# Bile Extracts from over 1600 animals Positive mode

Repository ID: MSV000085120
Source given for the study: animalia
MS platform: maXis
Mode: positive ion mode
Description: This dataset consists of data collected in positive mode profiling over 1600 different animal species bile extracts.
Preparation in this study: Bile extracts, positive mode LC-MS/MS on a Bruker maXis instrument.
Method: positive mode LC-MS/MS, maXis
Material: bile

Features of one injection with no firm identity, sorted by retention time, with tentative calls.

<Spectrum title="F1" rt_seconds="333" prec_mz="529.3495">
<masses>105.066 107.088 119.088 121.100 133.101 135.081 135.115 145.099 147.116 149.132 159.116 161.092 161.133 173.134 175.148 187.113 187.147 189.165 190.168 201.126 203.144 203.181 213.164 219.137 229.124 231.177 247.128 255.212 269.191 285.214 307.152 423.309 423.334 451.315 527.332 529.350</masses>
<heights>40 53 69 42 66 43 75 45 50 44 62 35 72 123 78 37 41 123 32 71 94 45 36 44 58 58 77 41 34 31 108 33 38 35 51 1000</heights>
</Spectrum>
Best ion formula, uncertain: C32H49O6+. (p = 0.54).
Candidates for C32H48O6 [M+H]+, with the chance of each: CC(=O)OC1C(O)CC2(C)C(CCC3(C)C2C2OC2C2C4C5(CCC(C)C4(C)OC5=O)CCC23C)C1(C)C 9%; CC(=O)OC1CC2(C)C(CCC3(C)C2C2OC2C2C4C5(CCC(C)C4(C)OC5=O)CCC23C)C(C)(C)C1O 7%; CC(=O)OC1CC2(C)C(CC(=O)C3C4(C)CCC(O)C(C)C4CCC32C)C12CC2(CCC=C(C)C)C(=O)O 3%; not listed 81%

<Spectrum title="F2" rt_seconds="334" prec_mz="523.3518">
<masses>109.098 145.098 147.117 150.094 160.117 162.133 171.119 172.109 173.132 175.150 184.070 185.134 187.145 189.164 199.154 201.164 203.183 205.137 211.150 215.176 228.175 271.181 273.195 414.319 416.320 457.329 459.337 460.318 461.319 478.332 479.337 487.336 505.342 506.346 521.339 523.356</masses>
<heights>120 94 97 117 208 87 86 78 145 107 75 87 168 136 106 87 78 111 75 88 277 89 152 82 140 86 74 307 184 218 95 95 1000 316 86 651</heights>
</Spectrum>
Neutral losses: H2O to 505.342, CH3NO to 478.332. Small ions: 147.117 C11H15+. No formula scored well. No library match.

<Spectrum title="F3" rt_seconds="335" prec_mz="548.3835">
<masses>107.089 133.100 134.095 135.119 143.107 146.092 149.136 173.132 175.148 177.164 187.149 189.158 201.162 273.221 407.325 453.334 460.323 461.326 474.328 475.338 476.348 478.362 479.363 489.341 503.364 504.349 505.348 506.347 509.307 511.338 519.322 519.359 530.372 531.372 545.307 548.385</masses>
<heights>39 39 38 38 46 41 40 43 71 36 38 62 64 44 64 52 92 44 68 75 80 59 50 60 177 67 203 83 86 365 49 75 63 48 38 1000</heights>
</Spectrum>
Neutral losses: H2O to 530.372, CH3NO to 503.364. Small ions: 173.132 C13H17+, 143.107 C8H15O2+. No formula scored well. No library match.

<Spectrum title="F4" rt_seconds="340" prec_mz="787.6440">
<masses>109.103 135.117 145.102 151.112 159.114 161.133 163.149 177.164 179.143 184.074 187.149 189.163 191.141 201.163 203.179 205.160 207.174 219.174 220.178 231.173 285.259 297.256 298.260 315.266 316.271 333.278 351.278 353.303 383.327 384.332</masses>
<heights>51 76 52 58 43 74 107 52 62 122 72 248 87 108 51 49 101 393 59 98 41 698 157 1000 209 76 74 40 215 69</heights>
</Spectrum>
Small ions: 163.149 C12H19+, 135.117 C10H15+. No formula scored well. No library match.

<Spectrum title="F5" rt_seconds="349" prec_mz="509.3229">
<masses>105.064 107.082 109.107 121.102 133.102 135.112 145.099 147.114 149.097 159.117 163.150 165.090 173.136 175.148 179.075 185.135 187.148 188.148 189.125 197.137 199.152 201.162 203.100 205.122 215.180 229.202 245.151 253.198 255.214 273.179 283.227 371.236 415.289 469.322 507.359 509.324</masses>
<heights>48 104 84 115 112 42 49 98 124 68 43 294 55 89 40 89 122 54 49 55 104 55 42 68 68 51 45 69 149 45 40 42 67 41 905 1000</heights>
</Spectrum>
Small ions: 159.117 C12H15+, 121.102 C9H13+, 105.064 C3H9N2O2+. No formula scored well. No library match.

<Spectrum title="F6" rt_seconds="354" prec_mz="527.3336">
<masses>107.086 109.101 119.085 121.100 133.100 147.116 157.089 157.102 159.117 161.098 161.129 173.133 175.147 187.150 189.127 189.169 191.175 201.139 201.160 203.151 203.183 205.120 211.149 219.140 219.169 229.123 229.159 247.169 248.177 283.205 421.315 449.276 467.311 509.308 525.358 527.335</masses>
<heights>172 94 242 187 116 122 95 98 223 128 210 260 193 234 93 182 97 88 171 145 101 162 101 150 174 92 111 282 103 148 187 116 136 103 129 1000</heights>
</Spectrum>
Neutral losses: C2H4O2 to 467.311. Best ion formula, uncertain: C32H47O6+.

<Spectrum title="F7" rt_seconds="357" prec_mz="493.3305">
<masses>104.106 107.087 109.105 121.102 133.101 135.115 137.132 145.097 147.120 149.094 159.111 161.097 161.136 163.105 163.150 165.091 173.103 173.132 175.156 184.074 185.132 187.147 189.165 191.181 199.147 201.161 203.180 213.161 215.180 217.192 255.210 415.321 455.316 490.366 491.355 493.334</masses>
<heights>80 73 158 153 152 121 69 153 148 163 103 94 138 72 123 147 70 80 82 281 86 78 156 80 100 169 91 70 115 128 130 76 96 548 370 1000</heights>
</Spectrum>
Small ions: 173.132 C13H17+, 121.102 C9H13+, 104.106 C5H14NO+. No formula scored well. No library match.

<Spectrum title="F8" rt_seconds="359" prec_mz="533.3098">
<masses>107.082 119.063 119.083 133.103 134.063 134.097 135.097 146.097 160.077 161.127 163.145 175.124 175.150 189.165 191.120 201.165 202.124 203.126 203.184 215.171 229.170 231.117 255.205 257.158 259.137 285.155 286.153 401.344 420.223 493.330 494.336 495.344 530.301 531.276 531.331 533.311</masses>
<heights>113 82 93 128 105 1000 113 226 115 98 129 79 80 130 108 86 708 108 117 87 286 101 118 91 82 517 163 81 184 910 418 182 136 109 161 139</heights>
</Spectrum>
Small ions: 146.097 C10H12N+, 134.097 C9H12N+. No formula scored well. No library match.

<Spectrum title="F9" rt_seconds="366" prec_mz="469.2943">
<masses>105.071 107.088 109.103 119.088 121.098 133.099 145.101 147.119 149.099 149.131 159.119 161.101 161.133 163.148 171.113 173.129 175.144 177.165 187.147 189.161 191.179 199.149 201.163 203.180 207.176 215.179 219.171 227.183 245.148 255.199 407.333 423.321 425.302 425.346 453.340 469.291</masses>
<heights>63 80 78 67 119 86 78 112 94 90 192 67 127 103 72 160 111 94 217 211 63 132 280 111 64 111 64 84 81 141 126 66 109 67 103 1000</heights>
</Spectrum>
Small ions: 163.148 C12H19+, 145.101 C11H13+. No formula scored well. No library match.

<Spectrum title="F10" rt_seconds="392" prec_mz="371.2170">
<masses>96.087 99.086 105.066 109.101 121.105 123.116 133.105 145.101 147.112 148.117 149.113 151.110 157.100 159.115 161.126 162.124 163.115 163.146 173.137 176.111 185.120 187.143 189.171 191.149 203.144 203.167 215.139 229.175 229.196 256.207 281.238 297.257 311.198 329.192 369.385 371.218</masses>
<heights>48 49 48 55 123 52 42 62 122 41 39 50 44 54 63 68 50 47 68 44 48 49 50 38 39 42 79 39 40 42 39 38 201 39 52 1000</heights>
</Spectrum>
Neutral losses: C2H4O2 to 311.198. Best ion formula, uncertain: C21H32NaO4+.

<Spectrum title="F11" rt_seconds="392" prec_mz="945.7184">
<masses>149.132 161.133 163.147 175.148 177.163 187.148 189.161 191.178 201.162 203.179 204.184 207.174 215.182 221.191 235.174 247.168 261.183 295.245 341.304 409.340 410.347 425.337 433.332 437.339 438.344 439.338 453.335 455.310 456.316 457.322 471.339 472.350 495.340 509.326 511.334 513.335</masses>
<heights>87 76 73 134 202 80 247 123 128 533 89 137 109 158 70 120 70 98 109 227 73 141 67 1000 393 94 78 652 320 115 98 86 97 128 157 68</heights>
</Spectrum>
Small ions: 161.133 C12H17+, 149.132 C11H17+. No formula scored well. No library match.

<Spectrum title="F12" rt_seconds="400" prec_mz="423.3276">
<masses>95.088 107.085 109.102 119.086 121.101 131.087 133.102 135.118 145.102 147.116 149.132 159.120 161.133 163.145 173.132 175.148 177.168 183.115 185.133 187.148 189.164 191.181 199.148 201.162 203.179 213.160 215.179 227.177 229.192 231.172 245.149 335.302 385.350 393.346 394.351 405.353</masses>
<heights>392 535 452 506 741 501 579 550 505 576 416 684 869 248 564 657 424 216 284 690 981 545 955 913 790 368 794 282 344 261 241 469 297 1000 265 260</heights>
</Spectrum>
Small ions: 161.133 C12H17+, 133.102 C10H13+, 121.101 C9H13+. No formula scored well. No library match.

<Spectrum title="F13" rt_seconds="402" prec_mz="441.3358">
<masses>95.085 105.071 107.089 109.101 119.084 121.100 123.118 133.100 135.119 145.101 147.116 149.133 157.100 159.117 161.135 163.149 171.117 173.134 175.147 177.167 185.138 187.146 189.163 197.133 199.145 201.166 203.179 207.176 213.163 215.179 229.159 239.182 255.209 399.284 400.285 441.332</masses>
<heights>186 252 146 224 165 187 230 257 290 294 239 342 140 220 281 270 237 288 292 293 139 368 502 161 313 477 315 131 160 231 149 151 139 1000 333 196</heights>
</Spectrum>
Small ions: 163.149 C12H19+, 149.133 C11H17+, 145.101 C11H13+. No formula scored well. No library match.

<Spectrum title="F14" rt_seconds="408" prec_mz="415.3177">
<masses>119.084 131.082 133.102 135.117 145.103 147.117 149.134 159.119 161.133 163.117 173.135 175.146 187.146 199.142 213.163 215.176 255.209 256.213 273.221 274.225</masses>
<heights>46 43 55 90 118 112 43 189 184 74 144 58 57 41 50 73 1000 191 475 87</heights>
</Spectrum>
Ion C27H43O3+, likely [M+H]+ of C27H42O3; structure open. (p = 0.75).
Candidates for C27H42O3 [M+H]+, with the chance of each: CC1COC23OC4CC5C6CCC7CC(O)CCC7(C)C6CCC5(C)C4C2(C)C3C1 8%; CC1C=CC2(OC1)OC1CC3C4CCC5CC(O)CCC5(C)C4CCC3(C)C1C2C (in silico) 7%; not listed 85%

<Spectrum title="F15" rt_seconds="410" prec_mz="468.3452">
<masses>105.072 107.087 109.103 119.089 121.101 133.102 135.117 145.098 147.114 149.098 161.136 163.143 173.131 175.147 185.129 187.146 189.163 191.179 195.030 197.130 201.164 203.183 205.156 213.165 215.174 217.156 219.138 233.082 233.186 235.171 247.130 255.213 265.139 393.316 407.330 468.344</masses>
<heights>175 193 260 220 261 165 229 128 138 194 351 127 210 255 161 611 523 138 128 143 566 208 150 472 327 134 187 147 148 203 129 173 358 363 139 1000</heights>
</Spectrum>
Neutral losses: C2H5NO2 to 393.316. Best ion formula, uncertain: C30H46NO3+. (p = 0.79)

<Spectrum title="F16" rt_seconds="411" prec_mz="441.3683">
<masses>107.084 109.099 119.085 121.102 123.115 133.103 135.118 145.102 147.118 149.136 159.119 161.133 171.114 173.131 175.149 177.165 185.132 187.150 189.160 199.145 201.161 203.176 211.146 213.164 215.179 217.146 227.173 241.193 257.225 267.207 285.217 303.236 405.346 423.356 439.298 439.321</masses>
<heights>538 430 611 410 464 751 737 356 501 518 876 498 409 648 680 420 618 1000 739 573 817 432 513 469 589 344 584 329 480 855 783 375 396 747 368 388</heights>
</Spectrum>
Neutral losses: 2 H2O to 405.346. Composition C30H49O2+; not identified further.
